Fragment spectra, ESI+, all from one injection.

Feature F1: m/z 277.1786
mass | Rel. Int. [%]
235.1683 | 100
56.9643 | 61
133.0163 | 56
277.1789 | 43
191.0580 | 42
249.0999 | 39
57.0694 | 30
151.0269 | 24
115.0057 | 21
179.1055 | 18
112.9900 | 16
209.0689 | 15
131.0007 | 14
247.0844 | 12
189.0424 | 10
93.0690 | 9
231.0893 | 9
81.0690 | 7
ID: Tentative composition C17H25O3+. Much of the strong signal is not assigned to this ion. Observed at 9.3 min.

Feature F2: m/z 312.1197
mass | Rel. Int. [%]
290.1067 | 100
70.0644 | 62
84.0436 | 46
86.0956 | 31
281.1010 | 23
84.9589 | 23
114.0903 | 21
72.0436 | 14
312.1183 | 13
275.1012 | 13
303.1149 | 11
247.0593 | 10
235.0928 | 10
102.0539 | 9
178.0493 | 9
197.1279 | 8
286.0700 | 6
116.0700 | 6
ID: Tentative composition C16H19NNaO4+. This ion alone may not settle the call. Estimated probability 0.78. Observed at 9.3 min.
Peak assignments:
  m/z 70.0644 C4H8N+
  m/z 72.0436 C3H6NO+
  m/z 84.0436 C4H6NO+
  m/z 86.0956 C5H12N+
  m/z 102.0539 C4H8NO2+
  m/z 114.0903 C6H12NO+ (C10H7NaO3 lost)
  m/z 116.0700 C5H10NO2+ (C11H9NaO2 lost)
  m/z 178.0493 C9H8NO3+ (C7H11NaO lost)
  m/z 235.0928 C11H16NaO4+ (C5H3N lost)
  m/z 281.1010 C15H16NNaO3+•
  m/z 312.1183 C16H19NNaO4+ precursor

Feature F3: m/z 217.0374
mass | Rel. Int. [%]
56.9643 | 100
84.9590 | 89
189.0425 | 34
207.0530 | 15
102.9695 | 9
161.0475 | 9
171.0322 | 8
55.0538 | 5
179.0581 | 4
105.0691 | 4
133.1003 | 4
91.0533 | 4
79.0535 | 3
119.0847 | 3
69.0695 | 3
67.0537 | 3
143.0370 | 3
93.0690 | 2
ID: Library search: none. No formula scored well. Mass differences fit CO to 189.0425. Fragments with one fitting formula: 55.0538 C4H7+. Observed at 9.4 min.

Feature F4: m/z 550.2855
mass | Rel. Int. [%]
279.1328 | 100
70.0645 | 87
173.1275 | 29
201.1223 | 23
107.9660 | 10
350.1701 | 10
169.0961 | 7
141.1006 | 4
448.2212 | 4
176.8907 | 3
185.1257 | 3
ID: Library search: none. No formula scored well. Fragments with one fitting formula: 173.1275 C8H17N2O2+, 169.0961 C8H13N2O2+, 70.0645 C4H8N+. Often a marker: 70.0645 (proline immonium); isomers are possible. Observed at 9.4 min.

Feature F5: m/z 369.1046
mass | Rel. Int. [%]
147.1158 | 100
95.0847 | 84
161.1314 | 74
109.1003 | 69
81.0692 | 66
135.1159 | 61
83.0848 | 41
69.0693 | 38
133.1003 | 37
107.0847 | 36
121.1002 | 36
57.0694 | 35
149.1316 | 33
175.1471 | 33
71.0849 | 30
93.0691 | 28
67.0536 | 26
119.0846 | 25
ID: Ion C17H18N2NaO6+, likely [M+Na]+ of C17H18N2O6; structure open. This ion alone may not settle the call. Estimated probability 0.74. Observed at 9.4 min.
Peak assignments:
  m/z 57.0694 C4H9+
  m/z 67.0536 C5H7+
  m/z 69.0693 C5H9+
  m/z 71.0849 C5H11+
  m/z 81.0692 C6H9+
  m/z 83.0848 C6H11+
  m/z 93.0691 C7H9+
  m/z 95.0847 C7H11+
  m/z 107.0847 C8H11+
  m/z 109.1003 C8H13+
  m/z 119.0846 C9H11+
  m/z 121.1002 C9H13+
  m/z 133.1003 C10H13+
  m/z 135.1159 C10H15+
  m/z 147.1158 C11H15+

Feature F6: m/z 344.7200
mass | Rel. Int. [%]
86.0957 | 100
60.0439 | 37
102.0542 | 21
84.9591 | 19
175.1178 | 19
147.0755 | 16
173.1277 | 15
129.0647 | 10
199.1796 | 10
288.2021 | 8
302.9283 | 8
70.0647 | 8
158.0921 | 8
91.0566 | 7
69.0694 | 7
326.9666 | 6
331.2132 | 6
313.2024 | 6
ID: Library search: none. No formula scored well. Fragments with one fitting formula: 129.0647 C5H9N2O2+, 102.0542 C4H8NO2+, 86.0957 C5H12N+, 70.0647 C4H8N+, 69.0694 C5H9+, 60.0439 C2H6NO+. Often a marker: 86.0957 (leucine or isoleucine immonium); isomers are possible. Observed at 9.3 min.

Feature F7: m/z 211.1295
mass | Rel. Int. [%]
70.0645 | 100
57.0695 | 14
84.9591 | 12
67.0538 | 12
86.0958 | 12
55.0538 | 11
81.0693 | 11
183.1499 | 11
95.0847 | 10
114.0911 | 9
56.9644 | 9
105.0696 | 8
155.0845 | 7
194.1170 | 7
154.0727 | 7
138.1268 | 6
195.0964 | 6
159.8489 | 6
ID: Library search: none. No formula scored well. Fragments with one fitting formula: 138.1268 C9H16N+, 86.0958 C5H12N+, 57.0695 C4H9+, 55.0538 C4H7+. Observed at 9.6 min.

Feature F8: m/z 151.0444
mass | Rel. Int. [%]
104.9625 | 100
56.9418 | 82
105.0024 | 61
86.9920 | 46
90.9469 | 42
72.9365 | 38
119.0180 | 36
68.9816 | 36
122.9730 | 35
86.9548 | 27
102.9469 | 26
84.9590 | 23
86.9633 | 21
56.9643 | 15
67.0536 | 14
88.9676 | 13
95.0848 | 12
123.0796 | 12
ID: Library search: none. No formula scored well. Mass differences fit CH4O to 119.0180, C2H6O to 105.0024. Observed at 9.6 min.

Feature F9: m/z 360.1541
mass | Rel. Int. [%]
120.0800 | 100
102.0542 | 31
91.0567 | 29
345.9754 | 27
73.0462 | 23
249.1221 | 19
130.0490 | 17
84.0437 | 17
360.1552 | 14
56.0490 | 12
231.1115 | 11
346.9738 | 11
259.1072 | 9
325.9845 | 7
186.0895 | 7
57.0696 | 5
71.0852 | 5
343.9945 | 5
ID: Tentative composition C18H22N3O5+. Estimated probability 0.71. Observed at 9.3 min.
Peak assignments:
  m/z 56.0490 C3H6N+
  m/z 57.0696 C4H9+
  m/z 71.0852 C5H11+
  m/z 84.0437 C4H6NO+
  m/z 102.0542 C4H8NO2+
  m/z 120.0800 C8H10N+
  m/z 130.0490 C5H8NO3+
  m/z 186.0895 C12H12NO+ (C6H10N2O4 lost)
  m/z 231.1115 C13H15N2O2+ (C5H7NO3 lost)
  m/z 249.1221 C13H17N2O3+ (C5H5NO2 lost)
  m/z 360.1552 C18H22N3O5+ precursor

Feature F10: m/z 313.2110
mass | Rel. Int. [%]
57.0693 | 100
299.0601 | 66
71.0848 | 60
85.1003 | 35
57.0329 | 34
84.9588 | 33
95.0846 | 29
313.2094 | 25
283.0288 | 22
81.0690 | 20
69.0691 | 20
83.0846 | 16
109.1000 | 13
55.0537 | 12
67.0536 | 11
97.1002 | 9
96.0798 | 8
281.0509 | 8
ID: Tentative composition C16H29N2O4+. Estimated probability 0.74. Observed at 9.7 min.
Peak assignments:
  m/z 55.0537 C4H7+
  m/z 57.0329 C3H5O+
  m/z 57.0693 C4H9+
  m/z 67.0536 C5H7+
  m/z 69.0691 C5H9+
  m/z 71.0848 C5H11+
  m/z 81.0690 C6H9+
  m/z 83.0846 C6H11+
  m/z 85.1003 C6H13+
  m/z 95.0846 C7H11+
  m/z 96.0798 C6H10N+
  m/z 97.1002 C7H13+
  m/z 109.1000 C8H13+
  m/z 313.2094 C16H29N2O4+ precursor

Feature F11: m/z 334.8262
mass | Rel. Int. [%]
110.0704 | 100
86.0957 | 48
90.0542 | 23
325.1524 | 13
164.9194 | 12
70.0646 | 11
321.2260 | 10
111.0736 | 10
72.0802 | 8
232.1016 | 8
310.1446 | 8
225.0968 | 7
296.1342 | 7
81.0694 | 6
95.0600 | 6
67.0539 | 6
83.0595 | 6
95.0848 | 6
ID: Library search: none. No formula scored well. Fragments with one fitting formula: 110.0704 C5H8N3+, 95.0848 C7H11+, 95.0600 C5H7N2+, 90.0542 C3H8NO2+, 86.0957 C5H12N+, 83.0595 C4H7N2+, 81.0694 C6H9+, 72.0802 C4H10N+, 70.0646 C4H8N+, 67.0539 C5H7+. Often a marker: 110.0704 (histidine immonium), 86.0957 (leucine or isoleucine immonium); isomers are possible. Observed at 9.4 min.

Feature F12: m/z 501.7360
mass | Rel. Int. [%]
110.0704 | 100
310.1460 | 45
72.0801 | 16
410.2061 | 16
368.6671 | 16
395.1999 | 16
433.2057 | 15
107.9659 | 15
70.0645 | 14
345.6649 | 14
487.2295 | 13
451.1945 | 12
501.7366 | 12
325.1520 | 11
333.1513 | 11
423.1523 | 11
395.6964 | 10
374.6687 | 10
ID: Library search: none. No formula scored well. Fragments with one fitting formula: 110.0704 C5H8N3+, 72.0801 C4H10N+, 70.0645 C4H8N+. Often a marker: 110.0704 (histidine immonium); isomers are possible. Observed at 9.4 min.

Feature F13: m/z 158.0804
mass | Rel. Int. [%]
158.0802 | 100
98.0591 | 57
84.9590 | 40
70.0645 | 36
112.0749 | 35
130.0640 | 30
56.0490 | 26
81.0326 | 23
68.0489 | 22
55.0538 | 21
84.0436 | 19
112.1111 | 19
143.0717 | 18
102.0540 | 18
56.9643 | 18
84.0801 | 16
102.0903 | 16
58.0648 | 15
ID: Ion C7H12NO3+, likely [M+H]+ of C7H11NO3; structure open. Estimated probability 0.72. Observed at 9.3 min.
Peak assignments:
  m/z 55.0538 C4H7+ (C3H5NO3 lost)
  m/z 56.0490 C3H6N+ (C4H6O3 lost)
  m/z 58.0648 C3H8N+ (C4H4O3 lost)
  m/z 68.0489 C4H6N+ (C3H6O3 lost)
  m/z 70.0645 C4H8N+ (C3H4O3 lost)
  m/z 81.0326 C5H5O+ (C2H7NO2 lost)
  m/z 84.0436 C4H6NO+ (C3H6O2 lost)
  m/z 84.0801 C5H10N+ (C2H2O3 lost)
  m/z 98.0591 C5H8NO+ (C2H4O2 lost)
  m/z 102.0540 C4H8NO2+ (C3H4O lost)
  m/z 102.0903 C5H12NO+ (C2O2 lost)
  m/z 112.0749 C6H10NO+ (CH2O2 lost)
  m/z 158.0802 C7H12NO3+ precursor

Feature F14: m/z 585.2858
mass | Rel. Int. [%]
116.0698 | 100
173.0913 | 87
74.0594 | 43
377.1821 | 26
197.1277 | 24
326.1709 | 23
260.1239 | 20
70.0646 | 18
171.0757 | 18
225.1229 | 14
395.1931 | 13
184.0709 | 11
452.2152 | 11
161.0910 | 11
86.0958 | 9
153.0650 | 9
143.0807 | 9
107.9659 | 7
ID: Ion C25H41N6O10+, likely [M+H]+ of C25H40N6O10; structure open. Likely class: Polypeptides. Estimated probability 0.78. Observed at 9.3 min.
Peak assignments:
  m/z 70.0646 C4H8N+
  m/z 74.0594 C3H8NO+
  m/z 86.0958 C5H12N+
  m/z 116.0698 C5H10NO2+
  m/z 143.0807 C6H11N2O2+
  m/z 153.0650 C7H9N2O2+
  m/z 161.0910 C6H13N2O3+
  m/z 171.0757 C7H11N2O3+
  m/z 173.0913 C7H13N2O3+
  m/z 184.0709 C7H10N3O3+
  m/z 197.1277 C10H17N2O2+
  m/z 377.1821 C23H25N2O3+
  m/z 395.1931 C23H27N2O4+ (C2H14N4O6 lost)

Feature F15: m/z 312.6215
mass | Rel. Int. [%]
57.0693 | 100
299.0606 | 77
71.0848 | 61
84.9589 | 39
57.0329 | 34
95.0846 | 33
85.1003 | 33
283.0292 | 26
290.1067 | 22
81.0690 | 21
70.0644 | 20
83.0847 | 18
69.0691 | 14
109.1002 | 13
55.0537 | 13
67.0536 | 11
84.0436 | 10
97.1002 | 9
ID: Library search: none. No formula scored well. Fragments with one fitting formula: 109.1002 C8H13+, 97.1002 C7H13+, 95.0846 C7H11+, 85.1003 C6H13+, 84.0436 C4H6NO+, 83.0847 C6H11+, 81.0690 C6H9+, 71.0848 C5H11+, 70.0644 C4H8N+, 69.0691 C5H9+, 67.0536 C5H7+, 57.0693 C4H9+, 57.0329 C3H5O+, 55.0537 C4H7+. Often a marker: 70.0644 (proline immonium); isomers are possible. Observed at 9.4 min.

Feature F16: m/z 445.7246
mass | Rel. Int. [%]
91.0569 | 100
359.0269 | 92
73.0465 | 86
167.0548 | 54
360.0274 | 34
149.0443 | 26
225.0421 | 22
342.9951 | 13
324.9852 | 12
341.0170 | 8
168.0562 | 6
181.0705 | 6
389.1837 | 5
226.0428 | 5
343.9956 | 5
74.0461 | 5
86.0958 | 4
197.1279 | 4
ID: Likely siloxane background ion. Estimated probability 0.95. Observed at 9.5 min.

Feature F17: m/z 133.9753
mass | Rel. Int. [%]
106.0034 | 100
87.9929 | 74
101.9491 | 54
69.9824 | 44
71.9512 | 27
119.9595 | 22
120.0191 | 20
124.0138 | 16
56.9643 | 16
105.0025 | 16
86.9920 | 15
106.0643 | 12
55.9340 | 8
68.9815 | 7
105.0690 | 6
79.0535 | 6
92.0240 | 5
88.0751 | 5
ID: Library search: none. No formula scored well. Mass differences fit CH4O to 101.9491. Observed at 9.3 min.

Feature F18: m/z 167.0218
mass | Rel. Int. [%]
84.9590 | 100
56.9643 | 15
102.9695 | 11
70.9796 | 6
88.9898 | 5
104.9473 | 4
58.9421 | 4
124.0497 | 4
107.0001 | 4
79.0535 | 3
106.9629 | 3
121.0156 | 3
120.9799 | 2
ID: Likely inorganic or metal-containing ion. Estimated probability 0.80. Observed at 9.3 min.

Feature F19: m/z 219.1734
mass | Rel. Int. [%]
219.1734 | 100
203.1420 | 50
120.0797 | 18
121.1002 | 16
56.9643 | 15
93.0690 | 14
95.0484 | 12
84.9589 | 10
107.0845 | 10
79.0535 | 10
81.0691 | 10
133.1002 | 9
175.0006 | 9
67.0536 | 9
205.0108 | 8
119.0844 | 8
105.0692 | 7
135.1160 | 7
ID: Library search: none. No formula scored well. Fragments with one fitting formula: 135.1160 C10H15+, 133.1002 C10H13+, 121.1002 C9H13+, 119.0844 C9H11+, 107.0845 C8H11+, 105.0692 C8H9+, 95.0484 C6H7O+, 93.0690 C7H9+, 81.0691 C6H9+, 79.0535 C6H7+, 67.0536 C5H7+. Observed at 9.3 min.

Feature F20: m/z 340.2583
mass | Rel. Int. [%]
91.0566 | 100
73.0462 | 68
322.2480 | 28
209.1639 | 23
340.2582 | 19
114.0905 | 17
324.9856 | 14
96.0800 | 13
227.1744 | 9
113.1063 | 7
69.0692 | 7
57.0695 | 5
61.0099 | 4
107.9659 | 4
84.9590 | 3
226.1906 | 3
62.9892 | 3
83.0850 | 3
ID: Tentative composition C18H34N3O3+. The call may need more than this one scan. Much of the strong signal is not assigned to this ion. Observed at 9.5 min.

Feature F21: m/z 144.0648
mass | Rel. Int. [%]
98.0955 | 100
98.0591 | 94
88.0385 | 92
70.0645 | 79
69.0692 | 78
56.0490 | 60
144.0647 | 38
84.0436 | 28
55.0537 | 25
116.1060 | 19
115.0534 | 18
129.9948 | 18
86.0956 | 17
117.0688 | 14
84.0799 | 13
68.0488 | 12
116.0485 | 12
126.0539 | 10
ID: Ion formula C6H10NO3+; adduct and structure open. Estimated probability 0.98. Observed at 9.3 min.
Peak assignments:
  m/z 55.0537 C4H7+ (C2H3NO3 lost)
  m/z 56.0490 C3H6N+ (C3H4O3 lost)
  m/z 68.0488 C4H6N+ (C2H4O3 lost)
  m/z 69.0692 C5H9+ (CHNO3 lost)
  m/z 70.0645 C4H8N+ (C2H2O3 lost)
  m/z 84.0436 C4H6NO+ (C2H4O2 lost)
  m/z 88.0385 C3H6NO2+ (C3H4O lost)
  m/z 98.0591 C5H8NO+ (CH2O2 lost)
  m/z 126.0539 C6H8NO2+ (H2O lost)
  m/z 144.0647 C6H10NO3+ precursor

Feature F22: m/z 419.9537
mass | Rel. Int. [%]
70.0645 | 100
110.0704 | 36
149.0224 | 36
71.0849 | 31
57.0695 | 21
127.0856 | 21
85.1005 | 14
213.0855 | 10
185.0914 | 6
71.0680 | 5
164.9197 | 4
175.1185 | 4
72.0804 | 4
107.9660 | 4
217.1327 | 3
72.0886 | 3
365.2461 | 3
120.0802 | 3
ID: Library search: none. No formula scored well. Fragments with one fitting formula: 127.0856 C6H11N2O+, 110.0704 C5H8N3+, 85.1005 C6H13+, 71.0849 C5H11+, 70.0645 C4H8N+, 57.0695 C4H9+. Often a marker: 110.0704 (histidine immonium), 70.0645 (proline immonium); isomers are possible. Observed at 9.3 min.

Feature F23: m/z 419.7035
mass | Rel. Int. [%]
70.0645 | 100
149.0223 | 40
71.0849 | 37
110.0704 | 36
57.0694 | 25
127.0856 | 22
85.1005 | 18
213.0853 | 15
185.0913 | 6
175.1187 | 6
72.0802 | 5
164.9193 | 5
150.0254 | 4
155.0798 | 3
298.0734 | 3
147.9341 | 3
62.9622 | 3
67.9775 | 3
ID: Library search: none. No formula scored well. Fragments with one fitting formula: 127.0856 C6H11N2O+, 110.0704 C5H8N3+, 85.1005 C6H13+, 71.0849 C5H11+, 70.0645 C4H8N+, 57.0694 C4H9+. Often a marker: 110.0704 (histidine immonium), 70.0645 (proline immonium); isomers are possible. Observed at 9.3 min.

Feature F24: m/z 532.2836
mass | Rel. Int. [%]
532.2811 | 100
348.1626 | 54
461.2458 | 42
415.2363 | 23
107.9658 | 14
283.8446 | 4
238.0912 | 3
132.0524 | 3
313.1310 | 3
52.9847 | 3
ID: Ion C23H39N7NaO6+, likely [M+Na]+ of C23H39N7O6; structure open. Likely class: Polypeptides. Estimated probability 0.71. Observed at 9.5 min.
Structure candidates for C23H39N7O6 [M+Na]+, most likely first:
  CC(C)CC(NC(=O)CNC(=O)C(CC(C)C)NC(=O)C(N)Cc1cnc[nH]1)C(=O)NC(C)C(=O)O: 16%
  none of these: 84%
Peak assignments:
  m/z 132.0524 C5H7N3Na+
  m/z 238.0912 C9H12N5O3+
  m/z 348.1626 C14H23N5NaO4+ (C9H16N2O2 lost)
  m/z 532.2811 C23H39N7NaO6+ precursor

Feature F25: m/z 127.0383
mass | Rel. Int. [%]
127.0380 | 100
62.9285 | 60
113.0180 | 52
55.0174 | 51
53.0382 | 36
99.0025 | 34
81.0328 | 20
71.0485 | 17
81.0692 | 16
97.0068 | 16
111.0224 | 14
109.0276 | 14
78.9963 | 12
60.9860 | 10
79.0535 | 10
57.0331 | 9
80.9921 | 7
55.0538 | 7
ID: Tentative composition C6H7O3+. Observed at 9.2 min.

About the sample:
Organism: Homo sapiens
Instrument: Orbitrap Fusion Lumos
Group: suite 3 material B
Material: plasma (NIST RM 8231 suite)
Method: C18 HSS T3, positive mode
Extract: cold ethanol protein precipitation
Data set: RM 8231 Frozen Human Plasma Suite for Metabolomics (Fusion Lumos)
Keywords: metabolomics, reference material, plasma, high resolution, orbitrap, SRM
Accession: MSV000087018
